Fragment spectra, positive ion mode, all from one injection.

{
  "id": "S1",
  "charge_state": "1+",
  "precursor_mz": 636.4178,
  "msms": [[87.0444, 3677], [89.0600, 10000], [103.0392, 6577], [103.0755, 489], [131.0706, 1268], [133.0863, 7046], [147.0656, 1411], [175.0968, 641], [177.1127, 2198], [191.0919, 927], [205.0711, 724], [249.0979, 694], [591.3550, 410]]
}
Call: Likely formula C28H58O14 ([M+NH4]+, ion C28H62NO14+). Likely class: Organooxygen compounds. Observed at 4.6 min.
Assigned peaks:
  m/z 87.0444 C4H7O2+
  m/z 89.0600 C4H9O2+
  m/z 103.0392 C4H7O3+
  m/z 103.0755 C5H11O2+
  m/z 131.0706 C6H11O3+
  m/z 147.0656 C6H11O4+
  m/z 175.0968 C8H15O4+
  m/z 177.1127 C8H17O4+
  m/z 191.0919 C8H15O5+
  m/z 205.0711 C8H13O6+
  m/z 249.0979 C10H17O7+
Candidates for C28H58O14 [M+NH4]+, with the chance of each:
  CCOCCOCCOCCOCCOCCOCCOCCOCCOCCOCCOCCOCCOCCO (0.19)
  OCCOCCOCCOCCOCCOCCOCCCCOCCOCCOCCOCCOCCOCCO (in silico) (0.13)
  not listed (0.68)

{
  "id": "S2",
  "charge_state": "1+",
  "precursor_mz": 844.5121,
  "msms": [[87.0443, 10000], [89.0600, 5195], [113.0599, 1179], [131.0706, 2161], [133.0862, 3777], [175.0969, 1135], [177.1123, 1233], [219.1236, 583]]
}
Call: By mass alone: 131.0706 C6H11O3+, 113.0599 C6H9O2+, 89.0600 C4H9O2+, 87.0443 C4H7O2+. Possible markers: 89.0600 (polyethylene glycol unit). Observed at 4.9 min.

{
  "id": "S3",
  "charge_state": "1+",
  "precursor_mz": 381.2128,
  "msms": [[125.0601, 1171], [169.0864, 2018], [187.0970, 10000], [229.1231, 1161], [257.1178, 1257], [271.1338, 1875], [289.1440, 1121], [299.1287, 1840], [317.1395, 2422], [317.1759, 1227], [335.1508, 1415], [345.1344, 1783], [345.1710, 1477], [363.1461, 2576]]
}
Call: Ion formula probably C17H33O9+. Another ion of the same compound would help confirm this. Much of the strong signal is not assigned to this ion. Observed at 5.1 min.

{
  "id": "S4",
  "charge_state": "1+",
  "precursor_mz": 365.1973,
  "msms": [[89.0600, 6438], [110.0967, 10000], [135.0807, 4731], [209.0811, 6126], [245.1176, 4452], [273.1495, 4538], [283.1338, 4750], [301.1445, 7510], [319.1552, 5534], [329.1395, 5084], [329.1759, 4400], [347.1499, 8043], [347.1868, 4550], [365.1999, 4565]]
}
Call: Ion formula probably C20H29O6+. This scan alone may not settle the call. Observed at 5.9 min.
Assigned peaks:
  m/z 89.0600 C4H9O2+
  m/z 135.0807 C9H11O+
  m/z 209.0811 C11H13O4+
  m/z 245.1176 C15H17O3+
  m/z 273.1495 C17H21O3+
  m/z 283.1338 C18H19O3+
  m/z 301.1445 C18H21O4+
  m/z 319.1552 C18H23O5+
  m/z 329.1759 C20H25O4+
  m/z 347.1868 C20H27O5+
  m/z 365.1999 C20H29O6+ (precursor)

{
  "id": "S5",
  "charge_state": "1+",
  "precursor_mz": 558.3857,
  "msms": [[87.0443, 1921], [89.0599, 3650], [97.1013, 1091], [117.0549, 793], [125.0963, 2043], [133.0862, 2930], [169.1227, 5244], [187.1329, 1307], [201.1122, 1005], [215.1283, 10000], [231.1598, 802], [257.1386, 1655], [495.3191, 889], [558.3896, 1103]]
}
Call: Formula candidates: C26H56NO11+ (97% of fragment height). By mass alone: 169.1227 C10H17O2+, 125.0963 C8H13O+, 117.0549 C5H9O3+, 97.1013 C7H13+, 89.0599 C4H9O2+, 87.0443 C4H7O2+. Possible markers: 89.0599 (polyethylene glycol unit). Observed at 6.4 min.

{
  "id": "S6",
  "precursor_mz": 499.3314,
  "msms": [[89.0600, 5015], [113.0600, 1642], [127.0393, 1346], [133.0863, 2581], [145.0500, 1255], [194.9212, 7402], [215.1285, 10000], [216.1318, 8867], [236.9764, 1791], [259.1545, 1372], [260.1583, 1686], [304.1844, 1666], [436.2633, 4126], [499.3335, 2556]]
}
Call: Ion formula probably C23H48NO10+. The selected precursor is its M+1 isotope peak. Observed at 6.5 min.

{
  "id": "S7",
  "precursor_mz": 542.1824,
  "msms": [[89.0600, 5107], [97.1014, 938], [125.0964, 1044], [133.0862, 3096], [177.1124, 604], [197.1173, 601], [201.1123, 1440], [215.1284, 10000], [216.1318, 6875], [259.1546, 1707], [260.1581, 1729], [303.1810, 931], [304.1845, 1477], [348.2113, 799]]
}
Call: By mass alone: 125.0964 C8H13O+, 97.1014 C7H13+, 89.0600 C4H9O2+. Possible markers: 89.0600 (polyethylene glycol unit). Observed at 6.7 min.

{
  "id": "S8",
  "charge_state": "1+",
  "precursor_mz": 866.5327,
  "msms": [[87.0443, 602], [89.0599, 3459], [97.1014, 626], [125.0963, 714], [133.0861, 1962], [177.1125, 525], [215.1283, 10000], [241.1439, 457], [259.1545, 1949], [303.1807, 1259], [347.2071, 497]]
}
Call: Ion formula probably C39H80NO19+. Observed at 7.1 min.
Assigned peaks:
  m/z 87.0443 C4H7O2+
  m/z 89.0599 C4H9O2+
  m/z 97.1014 C7H13+
  m/z 125.0963 C8H13O+
  m/z 177.1125 C8H17O4+
  m/z 215.1283 C11H19O4+
  m/z 241.1439 C13H21O4+
  m/z 259.1545 C13H23O5+
  m/z 303.1807 C15H27O6+
  m/z 347.2071 C17H31O7+
Candidates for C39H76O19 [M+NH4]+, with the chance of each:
  COC(=O)CCCCCCC(=O)OCCOCCOCCOCCOCCOCCOCCOCCOCCOCCOCCOCCOCCOCCOCCO (in silico) (0.14)
  not listed (0.86)

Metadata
Source given for the study: environmental samples
Mass spectrometer: Q Exactive
Preparation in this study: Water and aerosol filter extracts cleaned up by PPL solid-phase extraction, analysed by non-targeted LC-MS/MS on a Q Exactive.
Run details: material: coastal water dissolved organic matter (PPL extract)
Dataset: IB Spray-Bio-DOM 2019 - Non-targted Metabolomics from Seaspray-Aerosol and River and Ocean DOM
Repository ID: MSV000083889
